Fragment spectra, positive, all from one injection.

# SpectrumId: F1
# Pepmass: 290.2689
242.247  1.000 (C15H32NO+ loss of CH4O2)
213.079  0.125
290.268  0.125 (precursor)
274.096  0.120
210.125  0.116
219.109  0.116
243.092  0.116
243.249  0.110
184.092  0.106
249.180  0.100
176.047  0.089
244.248  0.066
241.085  0.062
228.981  0.058
Interpretation: Ion formula probably C16H36NO3+. Estimated probability 0.89. Observed at 5.4 min.

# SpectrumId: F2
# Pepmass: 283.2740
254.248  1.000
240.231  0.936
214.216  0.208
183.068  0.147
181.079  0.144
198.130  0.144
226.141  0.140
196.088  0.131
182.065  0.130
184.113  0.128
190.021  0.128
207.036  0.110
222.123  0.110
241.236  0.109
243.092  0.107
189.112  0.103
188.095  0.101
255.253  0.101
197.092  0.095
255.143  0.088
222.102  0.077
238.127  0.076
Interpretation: Ion formula probably C17H35N2O+. Observed at 5.4 min.

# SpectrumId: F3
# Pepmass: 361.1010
343.091  1.000 (C21H15N2OS+ loss of H2O)
328.067  0.157 (C20H12N2OS+•)
346.080  0.144
282.115  0.131 (C20H14N2+•)
288.045  0.113
344.091  0.084
330.063  0.076
295.087  0.076 (C20H11N2O+ loss of CH6OS)
314.090  0.065
345.107  0.057
347.092  0.056
327.056  0.052
256.113  0.042 (C19H14N+ loss of C2H3NO2S)
342.085  0.033
282.083  0.033
325.086  0.033
329.072  0.033
241.091  0.030
312.066  0.029
284.097  0.028
271.097  0.026
315.055  0.026
Interpretation: C21H17N2O2S+; most likely C21H16N2O2S as [M+H]+. No structure assigned. Estimated probability 0.75. Observed at 5.8 min.

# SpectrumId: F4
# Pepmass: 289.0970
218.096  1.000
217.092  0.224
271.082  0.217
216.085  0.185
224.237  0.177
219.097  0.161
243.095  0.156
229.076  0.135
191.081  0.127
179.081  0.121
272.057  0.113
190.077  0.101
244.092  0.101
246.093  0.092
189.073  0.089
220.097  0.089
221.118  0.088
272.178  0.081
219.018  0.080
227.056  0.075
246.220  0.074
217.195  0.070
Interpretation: C18H13N2O2+; most likely C18H12N2O2 as [M+H]+. No structure assigned. Observed at 5.3 min.

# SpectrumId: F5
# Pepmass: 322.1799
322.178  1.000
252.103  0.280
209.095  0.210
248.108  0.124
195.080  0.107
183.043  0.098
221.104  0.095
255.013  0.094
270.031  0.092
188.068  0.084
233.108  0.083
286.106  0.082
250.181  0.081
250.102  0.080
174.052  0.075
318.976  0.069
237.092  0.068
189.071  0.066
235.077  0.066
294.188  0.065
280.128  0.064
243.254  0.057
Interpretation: Ion formula probably C21H24NO2+. Observed at 5.7 min.

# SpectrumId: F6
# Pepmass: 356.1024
310.098  1.000 (C20H12N3O+ loss of CH2O2)
282.101  0.349 (C19H12N3+ loss of C2H2O3)
311.103  0.247
328.105  0.162
258.990  0.101
310.147  0.096
221.077  0.074
324.049  0.072
273.111  0.067
271.146  0.064
208.974  0.063
281.097  0.062
354.229  0.060
353.060  0.058
217.048  0.057
244.139  0.056
302.116  0.044
356.105  0.041 (precursor)
199.103  0.032
Interpretation: C21H14N3O3+; most likely C21H13N3O3 as [M+H]+. No structure assigned. A better scan would help confirm this. Estimated probability 0.92. Observed at 5.8 min.
Chance of each structure for C21H13N3O3 [M+H]+: Pityriacitrin B, O=C(O)c1cc2c([nH]c3ccccc32)c(C(=O)c2c[nH]c3ccccc23)n1, p=0.38 | O=C(O)c1cc2c([nH]c3ccccc32)c(=O)c(-c2c[nH]c3ccccc23)n1, p=0.09 | none of these, p=0.53

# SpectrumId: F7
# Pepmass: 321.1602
265.097  1.000 (C16H13N2O2+ loss of C4H8)
220.075  0.218 (C15H10NO+ loss of C5H11NO)
266.102  0.117
237.101  0.089 (C15H13N2O+ loss of C5H8O)
221.079  0.086
321.160  0.076 (precursor)
194.976  0.052
232.165  0.051
267.101  0.044
249.082  0.040
295.178  0.038
222.091  0.037
184.887  0.035
210.117  0.034
212.154  0.033
229.087  0.032
202.070  0.029
285.105  0.029
214.064  0.027
271.083  0.027
210.094  0.027
187.059  0.026
Interpretation: Ion formula probably C20H21N2O2+. Estimated probability 0.84. Observed at 5.1 min.

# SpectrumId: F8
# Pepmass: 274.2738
274.273  1.000 (precursor)
256.263  0.248 (C16H34NO+ loss of H2O)
257.269  0.046
230.247  0.026 (C14H32NO+ loss of C2H4O)
238.035  0.017
220.853  0.016
189.019  0.016
235.175  0.014
241.241  0.014
259.098  0.013
242.139  0.012
265.305  0.009
Interpretation: C16H36NO2+; most likely C16H35NO2 as [M+H]+. No structure assigned. A better scan would help confirm this. Estimated probability 0.83. Observed at 5.3 min.
Chance of each structure for C16H35NO2 [M+H]+: Lauryldiethanolamine, CCCCCCCCCCCCN(CCO)CCO, p=0.16 | none of these, p=0.84

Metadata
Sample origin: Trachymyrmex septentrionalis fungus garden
MS platform: maXis
Method: C18 reversed phase, ESI, maXis Q-TOF
Extract: dichloromethane/methanol
Material: fungus garden
Dataset: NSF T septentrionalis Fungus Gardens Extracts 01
